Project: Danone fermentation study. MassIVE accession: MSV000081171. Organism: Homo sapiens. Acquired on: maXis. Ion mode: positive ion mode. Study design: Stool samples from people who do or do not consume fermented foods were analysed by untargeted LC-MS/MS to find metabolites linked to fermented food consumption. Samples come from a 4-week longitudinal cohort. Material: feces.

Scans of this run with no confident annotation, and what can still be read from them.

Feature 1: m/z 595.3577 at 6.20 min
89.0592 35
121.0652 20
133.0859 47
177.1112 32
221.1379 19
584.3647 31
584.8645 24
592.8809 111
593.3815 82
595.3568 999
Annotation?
Fragments with one fitting formula: 133.0859 C6H13O3+, 121.0652 C8H9O+, 89.0592 C4H9O2+. Often a marker: 133.0859 (polyethylene glycol unit), 89.0592 (polyethylene glycol unit); isomers are possible. Formula: undetermined. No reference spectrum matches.

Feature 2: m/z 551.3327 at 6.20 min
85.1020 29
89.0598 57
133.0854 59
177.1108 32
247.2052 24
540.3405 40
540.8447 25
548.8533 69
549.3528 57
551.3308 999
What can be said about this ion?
Fragments with one fitting formula: 89.0598 C4H9O2+, 85.1020 C6H13+. Often a marker: 89.0598 (polyethylene glycol unit); isomers are possible. Formula: undetermined. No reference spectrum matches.

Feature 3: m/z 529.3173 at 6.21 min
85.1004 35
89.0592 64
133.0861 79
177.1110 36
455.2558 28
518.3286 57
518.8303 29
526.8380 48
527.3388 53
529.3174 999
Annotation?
Ion formula probably C31H45O7+. A better scan would help confirm this.

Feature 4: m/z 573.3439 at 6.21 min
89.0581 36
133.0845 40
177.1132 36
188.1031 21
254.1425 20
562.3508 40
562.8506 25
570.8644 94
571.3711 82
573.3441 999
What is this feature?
Formula: undetermined. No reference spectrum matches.

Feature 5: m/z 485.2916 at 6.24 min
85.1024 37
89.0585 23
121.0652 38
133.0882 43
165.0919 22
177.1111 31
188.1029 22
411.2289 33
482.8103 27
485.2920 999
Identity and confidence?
Fragments with one fitting formula: 121.0652 C8H9O+. Formula: undetermined. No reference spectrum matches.

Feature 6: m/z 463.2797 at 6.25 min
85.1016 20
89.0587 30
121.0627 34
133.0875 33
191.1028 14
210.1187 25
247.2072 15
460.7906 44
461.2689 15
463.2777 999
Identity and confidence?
Fragments with one fitting formula: 89.0587 C4H9O2+, 85.1016 C6H13+. Often a marker: 89.0587 (polyethylene glycol unit); isomers are possible. Formula: undetermined. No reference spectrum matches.

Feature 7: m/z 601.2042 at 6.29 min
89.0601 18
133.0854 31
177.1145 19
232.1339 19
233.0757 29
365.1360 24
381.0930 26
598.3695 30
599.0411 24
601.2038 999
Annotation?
Ion formula probably C32H34NaO10+. A better scan would help confirm this.

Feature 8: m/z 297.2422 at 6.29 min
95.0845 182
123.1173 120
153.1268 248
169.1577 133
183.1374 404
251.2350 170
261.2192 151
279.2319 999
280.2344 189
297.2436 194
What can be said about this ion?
Likely formula C18H32O3 ([M+H]+, ion C18H33O3+). (p = 0.83).
Assigned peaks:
- 95.0845 = C7H11+
- 123.1173 = C9H15+
- 153.1268 = C10H17O+
- 169.1577 = C11H21O+
- 183.1374 = C11H19O2+
- 279.2319 = C18H31O2+ (H2O lost)
- 297.2436 = C18H33O3+ precursor

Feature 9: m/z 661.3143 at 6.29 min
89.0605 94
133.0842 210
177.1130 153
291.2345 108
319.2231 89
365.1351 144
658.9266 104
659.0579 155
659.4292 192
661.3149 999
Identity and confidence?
Fragments with one fitting formula: 89.0605 C4H9O2+. Often a marker: 89.0605 (polyethylene glycol unit); isomers are possible. Formula: undetermined. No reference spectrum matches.

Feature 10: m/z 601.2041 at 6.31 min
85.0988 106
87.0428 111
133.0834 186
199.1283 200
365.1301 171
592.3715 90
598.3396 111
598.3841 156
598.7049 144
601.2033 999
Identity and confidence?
Ion formula probably C32H34NaO10+. A better scan would help confirm this.

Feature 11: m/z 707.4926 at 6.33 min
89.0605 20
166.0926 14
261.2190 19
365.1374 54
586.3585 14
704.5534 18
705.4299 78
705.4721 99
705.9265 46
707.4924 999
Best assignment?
Ion formula probably C35H72NaO12+. This ion alone may not settle the call.

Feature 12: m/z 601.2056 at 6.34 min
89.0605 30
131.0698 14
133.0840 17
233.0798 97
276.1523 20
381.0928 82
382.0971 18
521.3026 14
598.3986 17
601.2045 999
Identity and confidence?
Ion formula probably C32H34NaO10+. A better scan would help confirm this. (p = 0.74).
Assigned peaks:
- 89.0605 = C4H9O2+
- 131.0698 = C6H11O3+
- 233.0798 = C13H13O4+
- 381.0928 = C19H18NaO7+
- 601.2045 = C32H34NaO10+ precursor

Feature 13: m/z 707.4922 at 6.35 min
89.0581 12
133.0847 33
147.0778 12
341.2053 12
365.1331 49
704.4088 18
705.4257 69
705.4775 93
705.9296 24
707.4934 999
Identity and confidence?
Ion formula probably C35H72NaO12+. This ion alone may not settle the call.

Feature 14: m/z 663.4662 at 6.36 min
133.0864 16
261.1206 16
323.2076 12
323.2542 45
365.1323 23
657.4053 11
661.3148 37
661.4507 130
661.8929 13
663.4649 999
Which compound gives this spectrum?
Ion formula probably C33H68NaO11+. This ion alone may not settle the call.

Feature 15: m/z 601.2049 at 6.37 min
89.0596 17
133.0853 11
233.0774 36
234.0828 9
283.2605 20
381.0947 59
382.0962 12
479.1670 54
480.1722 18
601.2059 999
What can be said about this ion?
Ion formula probably C32H34NaO10+. A better scan would help confirm this. (p = 0.71).
Assigned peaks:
- 89.0596 = C4H9O2+
- 133.0853 = C6H13O3+
- 233.0774 = C11H14NaO4+
- 601.2059 = C32H34NaO10+ precursor
